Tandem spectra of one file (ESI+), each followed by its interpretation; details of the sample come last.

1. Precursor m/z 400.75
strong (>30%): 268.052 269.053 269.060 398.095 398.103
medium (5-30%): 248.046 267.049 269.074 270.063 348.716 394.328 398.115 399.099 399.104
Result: Likely inorganic or metal-containing ion. A better scan would help confirm this. It comes off at 30.6 min.

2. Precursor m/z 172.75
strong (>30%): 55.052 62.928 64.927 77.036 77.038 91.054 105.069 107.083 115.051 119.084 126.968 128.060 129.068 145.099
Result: No confident match or formula. It comes off at 30.6 min.

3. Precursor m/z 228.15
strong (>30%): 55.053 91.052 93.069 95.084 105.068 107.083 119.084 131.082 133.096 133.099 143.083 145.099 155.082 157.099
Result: Not annotated. It comes off at 30.6 min.

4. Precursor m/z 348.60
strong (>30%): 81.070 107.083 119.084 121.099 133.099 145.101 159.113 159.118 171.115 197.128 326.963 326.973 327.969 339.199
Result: Low-mass fragments fit 81.070 C6H9+. It comes off at 30.6 min.

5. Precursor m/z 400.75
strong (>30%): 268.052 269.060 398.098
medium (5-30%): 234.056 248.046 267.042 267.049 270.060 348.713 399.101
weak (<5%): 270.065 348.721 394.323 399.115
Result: Likely inorganic or metal-containing ion. A better scan would help confirm this. It comes off at 30.6 min.

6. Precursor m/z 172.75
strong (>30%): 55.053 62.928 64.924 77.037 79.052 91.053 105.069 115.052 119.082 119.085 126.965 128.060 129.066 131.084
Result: Not annotated. It comes off at 30.6 min.

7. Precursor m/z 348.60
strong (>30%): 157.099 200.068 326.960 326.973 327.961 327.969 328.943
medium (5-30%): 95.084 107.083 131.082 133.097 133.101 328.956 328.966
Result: No annotation. It comes off at 30.6 min.

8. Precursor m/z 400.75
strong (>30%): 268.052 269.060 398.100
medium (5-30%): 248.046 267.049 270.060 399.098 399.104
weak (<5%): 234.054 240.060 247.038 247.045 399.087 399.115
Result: Likely inorganic or metal-containing ion. A better scan would help confirm this. It comes off at 30.6 min.

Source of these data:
Study organism: Water
Method: in-house method, reversed-phase LC-HRMS
Material: river water passive sampler extract
MassIVE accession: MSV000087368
